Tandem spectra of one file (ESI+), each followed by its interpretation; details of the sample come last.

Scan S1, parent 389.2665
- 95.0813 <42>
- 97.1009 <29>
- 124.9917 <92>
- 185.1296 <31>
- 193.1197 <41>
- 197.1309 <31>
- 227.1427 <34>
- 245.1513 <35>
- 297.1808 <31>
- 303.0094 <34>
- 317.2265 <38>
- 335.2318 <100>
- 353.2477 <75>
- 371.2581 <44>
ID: Small ions: 97.1009 C7H13+. No confident formula. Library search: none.

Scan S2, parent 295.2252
- 55.0541 <57> <C4H7+>
- 57.0695 <61> <C4H9+>
- 69.0696 <81> <C5H9+>
- 71.0859 <90> <C5H11+>
- 79.0536 <97> <C6H7+>
- 95.0860 <100> <C7H11+>
- 99.0795 <53> <C6H11O+ (loss of C12H20O2)>
- 105.0691 <46> <C8H9+ (loss of C10H22O3)>
- 107.0871 <49>
- 109.1013 <67> <C8H13+ (loss of C10H18O3)>
- 121.1006 <92> <C9H13+ (loss of C9H18O3)>
- 135.1169 <67> <C10H15+ (loss of C8H16O3)>
- 137.0941 <52>
- 277.2108 <100>
ID: Ion C18H31O3+, likely [M+H]+ of C18H30O3; structure open.

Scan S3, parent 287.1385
- 55.0180 <29> <C3H3O+>
- 69.0697 <26> <C5H9+>
- 134.0602 <22> <C8H8NO+ (loss of C8H11NO2)>
- 164.8712 <62>
- 172.0451 <18>
- 196.1123 <21> <C14H14N+ (loss of C2H5NO3)>
- 202.0554 <18>
- 210.0911 <100> <C14H12NO+ (loss of C2H7NO2)>
- 224.1054 <21>
- 227.1182 <69> <C14H15N2O+ (loss of C2H4O2)>
- 241.1363 <23>
- 270.1116 <30> <C16H16NO3+ (loss of NH3)>
- 272.1152 <61> <C15H16N2O3+•>
- 287.1356 <38> <C16H19N2O3+ precursor>
ID: Ion C16H19N2O3+, likely [M+H]+ of C16H18N2O3; structure open.

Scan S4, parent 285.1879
- 55.0547 <49> <C4H7+>
- 69.0698 <100> <C5H9+>
- 81.0708 <40>
- 83.0860 <68> <C6H11+>
- 85.0287 <80> <C4H5O2+>
- 91.0532 <33> <C7H7+ (loss of C9H22O2S)>
- 93.0705 <33> <C7H9+ (loss of C9H20O2S)>
- 95.0859 <86> <C7H11+ (loss of C9H18O2S)>
- 97.1004 <49> <C7H13+ (loss of C9H16O2S)>
- 109.1008 <54> <C8H13+ (loss of C8H16O2S)>
- 119.0845 <59> <C9H11+ (loss of C7H18O2S)>
- 133.0995 <32>
- 201.0525 <72>
- 202.0555 <58>
ID: Tentative composition C16H29O2S+.

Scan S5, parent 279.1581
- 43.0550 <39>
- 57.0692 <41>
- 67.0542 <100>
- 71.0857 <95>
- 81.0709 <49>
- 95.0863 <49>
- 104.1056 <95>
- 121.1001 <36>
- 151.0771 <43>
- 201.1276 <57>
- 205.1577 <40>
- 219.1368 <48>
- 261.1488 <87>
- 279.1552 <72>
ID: Mass differences fit C2H4O2 to 219.1368, C2H2O3 to 205.1577. Small ions: 71.0857 C5H11+, 67.0542 C5H7+, 57.0692 C4H9+. No confident formula. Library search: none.

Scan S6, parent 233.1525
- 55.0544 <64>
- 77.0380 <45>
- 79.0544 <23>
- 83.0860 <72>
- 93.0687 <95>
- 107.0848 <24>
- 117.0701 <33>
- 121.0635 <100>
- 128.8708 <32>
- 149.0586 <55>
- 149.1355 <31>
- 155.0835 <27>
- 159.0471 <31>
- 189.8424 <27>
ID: Composition C15H21O2+; not identified further. A better scan would help confirm this.

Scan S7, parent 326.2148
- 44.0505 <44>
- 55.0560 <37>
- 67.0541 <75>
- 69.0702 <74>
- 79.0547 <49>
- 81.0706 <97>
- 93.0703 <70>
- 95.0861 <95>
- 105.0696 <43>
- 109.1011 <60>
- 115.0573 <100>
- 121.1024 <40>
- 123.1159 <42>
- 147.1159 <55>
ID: Small ions: 147.1159 C11H15+, 123.1159 C9H15+, 109.1011 C8H13+, 105.0696 C8H9+, 93.0703 C7H9+, 79.0547 C6H7+, 69.0702 C5H9+, 67.0541 C5H7+. No confident formula. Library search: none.

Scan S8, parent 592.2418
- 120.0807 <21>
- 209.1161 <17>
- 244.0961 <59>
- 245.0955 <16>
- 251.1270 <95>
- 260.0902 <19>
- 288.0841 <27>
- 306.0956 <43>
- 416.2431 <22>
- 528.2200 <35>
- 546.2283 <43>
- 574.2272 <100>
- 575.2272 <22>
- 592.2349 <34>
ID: Small ions: 120.0807 C8H10N+. No confident formula. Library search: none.

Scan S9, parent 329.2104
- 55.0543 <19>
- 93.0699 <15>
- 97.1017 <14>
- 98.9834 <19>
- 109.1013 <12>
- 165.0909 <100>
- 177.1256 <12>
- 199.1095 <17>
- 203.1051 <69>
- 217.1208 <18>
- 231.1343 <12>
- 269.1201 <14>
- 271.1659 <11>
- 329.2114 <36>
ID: Composition C21H29O3+; not identified further.

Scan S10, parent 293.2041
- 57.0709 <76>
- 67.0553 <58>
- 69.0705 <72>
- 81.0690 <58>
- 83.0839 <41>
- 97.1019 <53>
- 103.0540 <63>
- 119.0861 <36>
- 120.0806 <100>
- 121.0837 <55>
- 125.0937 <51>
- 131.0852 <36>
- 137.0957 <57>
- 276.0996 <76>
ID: Small ions: 131.0852 C10H11+, 120.0806 C8H10N+, 103.0540 C8H7+. No confident formula. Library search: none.

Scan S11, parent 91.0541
- 41.0403 <9>
- 46.9687 <5>
- 46.9875 <6>
- 62.9820 <19>
- 63.0244 <2>
- 65.0393 <100> <C5H5+ (loss of C2H2)>
- 72.9371 <9>
- 73.9394 <2>
- 91.0546 <23> <C7H7+ precursor>
ID: Tentative composition C7H7+. The call may need more than this one scan.

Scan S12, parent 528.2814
- 81.0695 <10> <C6H9+>
- 95.0859 <36> <C7H11+>
- 109.1022 <9>
- 161.1327 <10> <C12H17+>
- 271.2038 <27>
- 273.2140 <13>
- 281.2279 <17>
- 289.2157 <28> <C19H29O2+>
- 299.1978 <12>
- 299.2350 <16> <C21H31O+>
- 317.2078 <19>
- 317.2420 <9>
- 335.2198 <100> <C20H31O4+ (loss of C6H11NO6)>
- 352.2450 <14>
ID: Tentative composition C26H42NO10+.

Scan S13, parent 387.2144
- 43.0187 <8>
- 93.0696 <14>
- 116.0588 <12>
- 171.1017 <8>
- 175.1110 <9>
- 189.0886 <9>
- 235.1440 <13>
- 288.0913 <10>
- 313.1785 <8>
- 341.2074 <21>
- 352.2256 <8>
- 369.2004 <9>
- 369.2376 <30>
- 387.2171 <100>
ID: Small ions: 171.1017 C9H15O3+, 93.0696 C7H9+. No confident formula. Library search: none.

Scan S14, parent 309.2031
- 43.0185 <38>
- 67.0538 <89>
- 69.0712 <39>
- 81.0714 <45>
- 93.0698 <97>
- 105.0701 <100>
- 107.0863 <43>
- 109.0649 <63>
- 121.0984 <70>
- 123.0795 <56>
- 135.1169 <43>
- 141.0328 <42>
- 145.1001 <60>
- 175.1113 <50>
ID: Small ions: 109.0649 C7H9O+, 105.0701 C8H9+, 93.0698 C7H9+, 67.0538 C5H7+. No confident formula. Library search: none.

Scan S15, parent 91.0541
- 41.0394 <25> <C3H5+ (loss of C4H2)>
- 51.0220 <4>
- 62.9289 <11>
- 62.9616 <13>
- 62.9820 <26>
- 65.0392 <100> <C5H5+ (loss of C2H2)>
- 72.9376 <9>
- 74.9333 <5>
- 81.9375 <6>
- 91.0544 <90> <C7H7+ precursor>
ID: Tentative composition C7H7+. The call may need more than this one scan.

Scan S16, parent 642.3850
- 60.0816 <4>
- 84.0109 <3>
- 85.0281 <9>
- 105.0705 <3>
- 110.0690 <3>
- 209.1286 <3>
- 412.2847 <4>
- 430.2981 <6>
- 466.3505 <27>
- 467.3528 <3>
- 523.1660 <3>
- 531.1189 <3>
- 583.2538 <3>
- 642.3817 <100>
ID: Small ions: 85.0281 C4H5O2+. No confident formula. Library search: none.

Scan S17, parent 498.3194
- 60.0820 <4>
- 86.0962 <9> <C5H12N+>
- 104.1070 <85> <C5H14NO+>
- 105.1131 <3>
- 184.0728 <84> <C5H15NO4P+>
- 209.1286 <4> <C9H22O3P+>
- 258.1100 <3>
- 262.0635 <15>
- 305.9991 <2>
- 422.1917 <5>
- 480.3073 <14> <C23H47NO7P+ (loss of H2O)>
- 481.3008 <4>
- 481.3213 <2>
- 498.3170 <100> <C23H49NO8P+ precursor>
ID: Tentatively the lipid LPC 15:0;O (C23H48NO8P, [M+H]+).

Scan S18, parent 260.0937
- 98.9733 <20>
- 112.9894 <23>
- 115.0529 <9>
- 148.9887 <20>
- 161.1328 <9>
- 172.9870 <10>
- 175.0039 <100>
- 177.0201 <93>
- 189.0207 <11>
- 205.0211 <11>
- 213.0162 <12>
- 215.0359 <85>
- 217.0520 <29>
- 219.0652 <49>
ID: Reads as metal adduct ion.

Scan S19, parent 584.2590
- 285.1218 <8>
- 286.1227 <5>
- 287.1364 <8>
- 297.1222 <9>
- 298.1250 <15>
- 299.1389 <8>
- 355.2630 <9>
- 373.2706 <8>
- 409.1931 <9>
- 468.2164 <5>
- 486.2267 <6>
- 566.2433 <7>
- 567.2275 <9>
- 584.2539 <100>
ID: No confident formula. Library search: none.

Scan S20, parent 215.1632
- 55.0533 <9> <C4H7+ (loss of C8H16O3)>
- 57.0697 <12> <C4H9+ (loss of C8H14O3)>
- 67.0538 <18> <C5H7+ (loss of C7H16O3)>
- 69.0698 <33> <C5H9+ (loss of C7H14O3)>
- 81.0696 <93> <C6H9+ (loss of C6H14O3)>
- 91.0523 <6>
- 95.0853 <100> <C7H11+ (loss of C5H12O3)>
- 119.0814 <5>
- 133.0986 <6>
- 137.1311 <12>
- 140.9126 <11>
- 154.0052 <7>
- 155.1413 <12>
- 200.1148 <5>
ID: Ion C12H23O3+, likely [M+H]+ of C12H22O3; structure open.

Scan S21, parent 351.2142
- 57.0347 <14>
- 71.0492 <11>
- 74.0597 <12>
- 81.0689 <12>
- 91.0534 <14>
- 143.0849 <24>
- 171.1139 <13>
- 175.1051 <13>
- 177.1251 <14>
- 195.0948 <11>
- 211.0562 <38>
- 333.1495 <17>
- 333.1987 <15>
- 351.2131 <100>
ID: Small ions: 143.0849 C11H11+, 91.0534 C7H7+, 74.0597 C3H8NO+, 71.0492 C4H7O+. No confident formula. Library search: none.

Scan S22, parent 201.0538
- 67.9344 <3>
- 84.9595 <3>
- 89.0590 <3>
- 96.0544 <4>
- 100.9328 <6>
- 108.0438 <2>
- 115.0539 <100> <C9H7+ (loss of C3H2O3)>
- 128.8706 <3>
- 143.0483 <33> <C10H7O+ (loss of C2H2O2)>
- 144.0518 <3>
- 159.0435 <8> <C10H7O2+ (loss of C2H2O)>
- 171.0443 <10> <C11H7O2+ (loss of CH2O)>
- 173.0561 <5>
- 201.0528 <26> <C12H9O3+ precursor>
ID: Composition C12H9O3+; not identified further. Likely class: Benzodioxoles.
Possible structures (probability): Piperic Acid, O=C(O)C=CC=Cc1ccc2c(c1)OCO2 as [M+H-H2O]+, p=0.30; 4-(1,3-benzodioxol-5-ylmethylidene)cyclobut-2-en-1-one, O=C1C=CC1=Cc1ccc2c(c1)OCO2 as [M+H]+, p=0.03; none of these, p=0.67

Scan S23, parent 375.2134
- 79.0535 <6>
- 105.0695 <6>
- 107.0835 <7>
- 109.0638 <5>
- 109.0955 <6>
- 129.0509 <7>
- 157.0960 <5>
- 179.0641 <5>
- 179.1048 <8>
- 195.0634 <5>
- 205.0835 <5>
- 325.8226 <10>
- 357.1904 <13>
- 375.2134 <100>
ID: Tentative composition C20H32NaO5+.

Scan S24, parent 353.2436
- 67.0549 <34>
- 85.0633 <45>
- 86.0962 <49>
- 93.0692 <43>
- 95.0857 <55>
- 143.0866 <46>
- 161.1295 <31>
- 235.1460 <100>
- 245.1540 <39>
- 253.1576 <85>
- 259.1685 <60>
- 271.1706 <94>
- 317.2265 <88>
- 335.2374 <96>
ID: Small ions: 95.0857 C7H11+, 93.0692 C7H9+, 86.0962 C5H12N+. No confident formula. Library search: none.

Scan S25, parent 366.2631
- 60.0809 <11> <C3H10N+>
- 85.0283 <100> <C4H5O2+>
- 93.0686 <25>
- 97.0980 <13>
- 100.1097 <14>
- 126.0540 <11> <C6H8NO2+>
- 138.0543 <22> <C7H8NO2+>
- 160.1184 <10>
- 163.1448 <12>
- 215.0290 <13>
- 247.1110 <8>
- 307.1830 <14>
- 349.0240 <12>
- 349.2202 <10>
ID: Tentatively the lipid CAR 14:3 (C21H35NO4, [M+H]+).

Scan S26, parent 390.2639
- 55.0543 <7> <C4H7+>
- 61.0861 <6>
- 85.0284 <100> <C4H5O2+>
- 86.0311 <7>
- 91.0537 <9> <C7H7+>
- 119.0833 <5>
- 121.1010 <5> <C9H13+>
- 137.0597 <5> <C8H9O2+>
- 215.1769 <5>
- 309.2445 <6>
- 309.3371 <6>
- 331.1864 <12>
- 352.1299 <6>
- 354.2482 <8>
ID: Tentative composition C23H36NO4+.

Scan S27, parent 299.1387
- 95.0854 <9> <C7H11+>
- 105.0700 <6> <C8H9+ (loss of C9H10N2O3)>
- 117.0696 <6> <C9H9+ (loss of C8H10N2O3)>
- 143.0846 <8> <C11H11+ (loss of C6H8N2O3)>
- 211.1225 <5> <C14H15N2+ (loss of C3H4O3)>
- 212.1307 <6> <C14H16N2+•>
- 225.1006 <15>
- 239.1170 <11> <C15H15N2O+ (loss of C2H4O2)>
- 240.1236 <9>
- 254.1162 <10> <C16H16NO2+ (loss of CH3NO)>
- 257.1296 <8>
- 271.1428 <36> <C16H19N2O2+ (loss of CO)>
- 284.1158 <11> <C16H16N2O3+•>
- 299.1369 <100> <C17H19N2O3+ precursor>
ID: Ion C17H19N2O3+, likely [M+H]+ of C17H18N2O3; structure open.

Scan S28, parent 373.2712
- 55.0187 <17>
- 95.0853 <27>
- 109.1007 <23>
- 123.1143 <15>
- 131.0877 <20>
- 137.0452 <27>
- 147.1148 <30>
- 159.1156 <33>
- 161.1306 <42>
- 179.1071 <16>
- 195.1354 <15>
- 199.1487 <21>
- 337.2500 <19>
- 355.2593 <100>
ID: Mass differences fit H2O to 355.2593, 2 H2O to 337.2500. Small ions: 137.0452 C5H5N4O+, 109.1007 C8H13+, 95.0853 C7H11+. No confident formula. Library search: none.

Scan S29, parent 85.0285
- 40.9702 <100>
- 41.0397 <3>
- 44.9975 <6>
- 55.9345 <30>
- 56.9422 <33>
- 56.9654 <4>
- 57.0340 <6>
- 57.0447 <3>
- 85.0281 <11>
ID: Tentative composition C4H5O2+. May be an in-source fragment. Much of the strong signal is not assigned to this ion.

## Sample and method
Source: Homo sapiens
Mass spectrometer: 6545 Q-TOF LC/MS
Title: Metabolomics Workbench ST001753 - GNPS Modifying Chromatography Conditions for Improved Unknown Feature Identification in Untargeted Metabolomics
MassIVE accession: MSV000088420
